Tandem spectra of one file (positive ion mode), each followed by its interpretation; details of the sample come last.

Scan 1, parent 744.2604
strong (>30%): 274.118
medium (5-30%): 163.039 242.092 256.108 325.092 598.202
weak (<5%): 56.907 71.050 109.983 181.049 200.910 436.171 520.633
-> Formula candidates: C35H42N3O15+ (score 0.12, explains 87%). Retention 4.1 min.

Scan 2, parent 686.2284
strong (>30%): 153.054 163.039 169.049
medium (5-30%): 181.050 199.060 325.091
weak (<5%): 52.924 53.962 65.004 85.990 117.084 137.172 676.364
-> Ion C30H40NO17+, likely [M+NH4]+ of C30H36O17; structure open. Estimated probability 0.71. Retention 4.1 min.

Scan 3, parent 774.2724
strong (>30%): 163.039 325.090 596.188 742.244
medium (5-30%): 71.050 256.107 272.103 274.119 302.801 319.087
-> Precursor loses CH4O to 742.244. Fragments with one fitting formula: 71.050 C4H7O+. Retention 4.2 min.

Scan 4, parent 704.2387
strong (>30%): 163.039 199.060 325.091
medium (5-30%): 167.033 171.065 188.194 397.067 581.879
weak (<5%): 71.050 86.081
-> Ion C30H42NO18+, likely [M+NH4]+ of C30H38O18; structure open. Estimated probability 0.89. Retention 4.3 min.

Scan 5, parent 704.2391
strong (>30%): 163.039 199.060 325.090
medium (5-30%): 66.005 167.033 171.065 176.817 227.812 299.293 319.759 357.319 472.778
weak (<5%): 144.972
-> Ion C30H42NO18+, likely [M+NH4]+ of C30H38O18; structure open. Estimated probability 0.89. Retention 4.3 min.

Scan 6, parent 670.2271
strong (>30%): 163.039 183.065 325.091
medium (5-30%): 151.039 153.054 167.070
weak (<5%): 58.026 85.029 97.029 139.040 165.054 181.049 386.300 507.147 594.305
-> Formula candidates: C37H36NO11+ (score 0.31, explains 89%). Retention 4.5 min.

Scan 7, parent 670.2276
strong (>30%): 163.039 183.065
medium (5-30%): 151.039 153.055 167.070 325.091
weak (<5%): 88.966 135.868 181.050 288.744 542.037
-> Formula candidates: C37H36NO11+ (score 0.55, explains 82%). Retention 4.5 min.

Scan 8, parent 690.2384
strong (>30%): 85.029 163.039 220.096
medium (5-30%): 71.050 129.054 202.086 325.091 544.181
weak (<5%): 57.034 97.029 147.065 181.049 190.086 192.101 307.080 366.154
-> Ion C33H40NO15+, likely [M+H]+ of C33H39NO15; structure open. Estimated probability 0.81. Retention 4.5 min.

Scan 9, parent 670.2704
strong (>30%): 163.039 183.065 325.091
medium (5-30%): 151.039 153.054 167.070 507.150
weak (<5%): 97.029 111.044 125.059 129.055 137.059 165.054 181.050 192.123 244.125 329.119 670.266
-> Best ion formula, uncertain: C31H44NO15+. Estimated probability 0.64. Retention 4.6 min.

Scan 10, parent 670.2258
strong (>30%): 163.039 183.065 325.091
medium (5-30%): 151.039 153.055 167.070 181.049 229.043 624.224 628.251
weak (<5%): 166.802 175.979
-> Formula candidates: C35H37NNaO11+ (score 0.14, explains 91%); C30H41NO14P+ (score 0.11, explains 91%). Fragments with one fitting formula: 153.055 C8H9O3+. Retention 4.6 min.

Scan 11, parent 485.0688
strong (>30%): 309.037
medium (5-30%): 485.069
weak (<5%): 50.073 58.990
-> Best ion formula, uncertain: C21H18NaO12+. Estimated probability 0.89. Retention 4.6 min.

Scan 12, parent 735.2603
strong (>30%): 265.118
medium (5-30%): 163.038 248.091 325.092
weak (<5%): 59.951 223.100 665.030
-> Formula candidates: C34H43N2O16+ (score 0.20, explains 90%). Retention 4.8 min.

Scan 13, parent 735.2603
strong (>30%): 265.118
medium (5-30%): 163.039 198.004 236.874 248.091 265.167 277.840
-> Formula candidates: C34H43N2O16+ (score 0.13, explains 82%). Retention 4.8 min.

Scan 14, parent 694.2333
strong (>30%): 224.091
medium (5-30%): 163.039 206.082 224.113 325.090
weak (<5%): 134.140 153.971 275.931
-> Best ion formula, uncertain: C30H41NNaO16+. This ion alone may not settle the call. Estimated probability 0.84. Retention 4.9 min.

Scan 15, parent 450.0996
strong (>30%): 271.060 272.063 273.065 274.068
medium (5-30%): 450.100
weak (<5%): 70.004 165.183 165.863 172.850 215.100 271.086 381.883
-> Formula candidates: C16H24N3O8S2+ (score 0.22, explains 85%). Precursor loses C6H8O6 to 274.068. Retention 4.9 min.

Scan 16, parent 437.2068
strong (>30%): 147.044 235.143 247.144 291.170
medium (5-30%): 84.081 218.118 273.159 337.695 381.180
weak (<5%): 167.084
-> Ion C25H29N2O5+, likely [M+H]+ of C25H28N2O5; structure open. Estimated probability 0.72. Retention 5.3 min.

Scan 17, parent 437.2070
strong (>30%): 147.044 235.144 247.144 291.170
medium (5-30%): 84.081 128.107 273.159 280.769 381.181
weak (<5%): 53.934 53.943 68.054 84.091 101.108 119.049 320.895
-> Ion C25H29N2O5+, likely [M+H]+ of C25H28N2O5; structure open. Estimated probability 0.72. Retention 5.3 min.

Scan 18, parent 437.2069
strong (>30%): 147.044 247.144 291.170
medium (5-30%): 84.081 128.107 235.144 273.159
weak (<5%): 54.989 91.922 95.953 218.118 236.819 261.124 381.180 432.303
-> Ion C25H29N2O5+, likely [M+H]+ of C25H28N2O5; structure open. Estimated probability 0.72. Retention 5.3 min.

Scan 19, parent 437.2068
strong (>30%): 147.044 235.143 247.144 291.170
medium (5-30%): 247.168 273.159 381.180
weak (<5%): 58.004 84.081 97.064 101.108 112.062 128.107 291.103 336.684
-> Ion C25H29N2O5+, likely [M+H]+ of C25H28N2O5; structure open. Estimated probability 0.72. Retention 5.3 min.

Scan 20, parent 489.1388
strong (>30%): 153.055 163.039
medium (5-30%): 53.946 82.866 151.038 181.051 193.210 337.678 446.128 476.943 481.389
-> Best ion formula, uncertain: C24H25O11+. Estimated probability 0.68. Retention 5.3 min.

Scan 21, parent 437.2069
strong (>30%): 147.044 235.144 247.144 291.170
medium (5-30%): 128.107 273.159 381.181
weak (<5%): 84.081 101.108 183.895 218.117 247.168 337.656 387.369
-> Ion C25H29N2O5+, likely [M+H]+ of C25H28N2O5; structure open. Estimated probability 0.72. Retention 5.3 min.

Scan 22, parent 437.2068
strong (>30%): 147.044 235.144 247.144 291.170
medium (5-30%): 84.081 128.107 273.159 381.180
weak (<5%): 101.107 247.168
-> Ion C25H29N2O5+, likely [M+H]+ of C25H28N2O5; structure open. Estimated probability 0.72. Retention 5.4 min.

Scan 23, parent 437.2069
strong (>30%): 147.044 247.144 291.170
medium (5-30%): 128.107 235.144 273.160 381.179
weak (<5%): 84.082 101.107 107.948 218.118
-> Ion C25H29N2O5+, likely [M+H]+ of C25H28N2O5; structure open. Estimated probability 0.72. Retention 5.4 min.

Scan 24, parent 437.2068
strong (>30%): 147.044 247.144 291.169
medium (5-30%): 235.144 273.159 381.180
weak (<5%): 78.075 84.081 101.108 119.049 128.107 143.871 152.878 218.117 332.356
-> Ion C25H29N2O5+, likely [M+H]+ of C25H28N2O5; structure open. Estimated probability 0.72. Retention 5.4 min.

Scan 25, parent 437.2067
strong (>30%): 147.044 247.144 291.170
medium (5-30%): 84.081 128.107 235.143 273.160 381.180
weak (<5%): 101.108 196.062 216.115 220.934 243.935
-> Ion C25H29N2O5+, likely [M+H]+ of C25H28N2O5; structure open. Estimated probability 0.72. Retention 5.4 min.

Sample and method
Source: Hemigraphis
Instrument: Orbitrap Fusion
This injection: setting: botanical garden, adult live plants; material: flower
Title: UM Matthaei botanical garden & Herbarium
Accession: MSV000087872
